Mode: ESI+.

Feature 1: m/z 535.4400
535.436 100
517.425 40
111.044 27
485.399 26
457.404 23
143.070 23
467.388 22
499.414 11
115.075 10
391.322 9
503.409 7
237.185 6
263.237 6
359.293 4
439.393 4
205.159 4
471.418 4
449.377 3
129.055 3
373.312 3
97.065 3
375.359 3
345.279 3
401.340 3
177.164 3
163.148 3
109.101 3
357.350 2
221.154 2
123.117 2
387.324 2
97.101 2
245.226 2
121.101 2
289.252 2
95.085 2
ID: Small ions: 163.148 C12H19+, 143.070 C7H11O3+, 129.055 C6H9O3+, 123.117 C9H15+, 121.101 C9H13+, 115.075 C6H11O2+, 111.044 C6H7O2+, 109.101 C8H13+, 97.101 C7H13+, 97.065 C6H9O+, 95.085 C7H11+. Retention 570 s.

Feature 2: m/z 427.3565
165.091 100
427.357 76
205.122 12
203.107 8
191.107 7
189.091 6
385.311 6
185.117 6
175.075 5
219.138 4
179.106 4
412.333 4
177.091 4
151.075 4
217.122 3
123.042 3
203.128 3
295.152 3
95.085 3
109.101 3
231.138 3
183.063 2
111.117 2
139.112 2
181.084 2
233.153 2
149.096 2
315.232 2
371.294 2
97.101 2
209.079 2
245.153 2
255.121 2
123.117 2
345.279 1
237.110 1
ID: Candidate ion formulas, none certain: C29H47O2+ (score 0.85, explains 85%). If C29H47O2+: fragments: 385.311 C26H41O2+, 219.138 C14H19O2+, 205.122 C13H17O2+, 203.107 C13H15O2+, 191.107 C12H15O2+, 189.091 C12H13O2+, 179.106 C11H15O2+, 177.091 C11H13O2+, 175.075 C11H11O2+, 165.091 C10H13O2+. Retention 855 s.

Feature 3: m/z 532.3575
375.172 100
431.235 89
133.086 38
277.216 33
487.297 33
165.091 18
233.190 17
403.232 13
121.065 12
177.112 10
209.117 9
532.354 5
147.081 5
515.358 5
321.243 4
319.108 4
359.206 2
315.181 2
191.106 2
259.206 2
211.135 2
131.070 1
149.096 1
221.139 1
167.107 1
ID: Small ions: 133.086 C6H13O3+, 121.065 C8H9O+. Retention 367 s.

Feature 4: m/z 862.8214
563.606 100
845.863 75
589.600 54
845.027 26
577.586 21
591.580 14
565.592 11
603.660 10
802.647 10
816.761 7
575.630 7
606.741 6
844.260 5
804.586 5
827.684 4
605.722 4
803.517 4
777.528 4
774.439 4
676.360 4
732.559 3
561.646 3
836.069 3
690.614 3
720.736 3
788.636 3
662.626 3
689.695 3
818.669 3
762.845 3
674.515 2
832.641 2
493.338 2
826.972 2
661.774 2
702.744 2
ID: Tentative composition C55H108NO5+. A better scan would help confirm this. Much of the strong signal is not assigned to this ion. Retention 1755 s.

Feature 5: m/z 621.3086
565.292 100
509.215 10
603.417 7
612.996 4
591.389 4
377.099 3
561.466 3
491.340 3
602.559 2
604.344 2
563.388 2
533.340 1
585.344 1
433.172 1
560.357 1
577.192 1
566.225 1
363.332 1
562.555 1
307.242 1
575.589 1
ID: The ion is C33H51O7P2+. A better scan would help confirm this. Retention 790 s.

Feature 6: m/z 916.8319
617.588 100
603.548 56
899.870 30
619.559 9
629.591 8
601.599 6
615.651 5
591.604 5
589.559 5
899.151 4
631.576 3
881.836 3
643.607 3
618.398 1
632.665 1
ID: Tentative composition C58H110NO6+. Retention 1710 s.
Fragment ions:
  617.588: C41H77O3+

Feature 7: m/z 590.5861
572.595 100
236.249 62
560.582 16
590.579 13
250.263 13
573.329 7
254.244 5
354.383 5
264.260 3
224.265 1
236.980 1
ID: Tentative composition C39H76NO2+. A better scan would help confirm this. Much of the strong signal is not assigned to this ion. Retention 1450 s.

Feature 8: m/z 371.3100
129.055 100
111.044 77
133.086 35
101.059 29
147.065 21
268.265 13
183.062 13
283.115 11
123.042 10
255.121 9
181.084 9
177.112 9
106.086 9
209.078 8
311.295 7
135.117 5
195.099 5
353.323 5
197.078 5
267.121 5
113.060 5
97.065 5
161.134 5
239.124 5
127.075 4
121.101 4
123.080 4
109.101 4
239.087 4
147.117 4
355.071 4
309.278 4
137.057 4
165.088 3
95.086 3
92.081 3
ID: Small ions: 147.065 C6H11O4+, 133.086 C6H13O3+, 129.055 C6H9O3+, 111.044 C6H7O2+, 106.086 C4H12NO2+, 101.059 C5H9O2+. Retention 731 s.

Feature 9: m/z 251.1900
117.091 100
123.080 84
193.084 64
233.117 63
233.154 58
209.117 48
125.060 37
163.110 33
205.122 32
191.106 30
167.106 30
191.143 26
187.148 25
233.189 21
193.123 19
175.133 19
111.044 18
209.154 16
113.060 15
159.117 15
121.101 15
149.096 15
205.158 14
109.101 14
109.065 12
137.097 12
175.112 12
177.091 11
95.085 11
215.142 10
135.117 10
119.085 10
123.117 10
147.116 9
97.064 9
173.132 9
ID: Unknown. Retention 175 s.

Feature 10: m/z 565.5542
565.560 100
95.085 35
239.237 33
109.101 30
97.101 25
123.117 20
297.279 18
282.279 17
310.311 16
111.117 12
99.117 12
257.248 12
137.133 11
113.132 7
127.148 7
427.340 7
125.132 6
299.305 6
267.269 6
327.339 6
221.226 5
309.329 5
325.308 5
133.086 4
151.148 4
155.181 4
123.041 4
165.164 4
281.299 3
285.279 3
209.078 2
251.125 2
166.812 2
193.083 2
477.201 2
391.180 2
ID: Candidate ion formulas, none certain: C37H73O3+ (score 0.75, explains 79%). The first would be C37H72O3 as [M+H]+. If C37H73O3+: fragment formulas: 297.279 C19H37O2+, 285.279 C18H37O2+, 267.269 C18H35O+, 257.248 C16H33O2+, 239.237 C16H31O+, 221.226 C16H29+, 165.164 C12H21+, 151.148 C11H19+, 137.133 C10H17+, 127.148 C9H19+, 125.132 C9H17+, 123.117 C9H15+, 113.132 C8H17+, 111.117 C8H15+, 109.101 C8H13+, 99.117 C7H15+, 97.101 C7H13+, 95.085 C7H11+. Retention 1807 s.

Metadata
Source: Homo sapiens
Mass spectrometer: LTQ Velos ETD
Study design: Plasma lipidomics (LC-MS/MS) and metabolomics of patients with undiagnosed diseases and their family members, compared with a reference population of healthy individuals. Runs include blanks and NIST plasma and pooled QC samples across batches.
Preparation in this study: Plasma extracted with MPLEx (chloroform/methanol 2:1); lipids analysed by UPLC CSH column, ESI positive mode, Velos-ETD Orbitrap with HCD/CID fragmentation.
Material: blood plasma
Method: LC-MS/MS lipidomics, positive mode
Title: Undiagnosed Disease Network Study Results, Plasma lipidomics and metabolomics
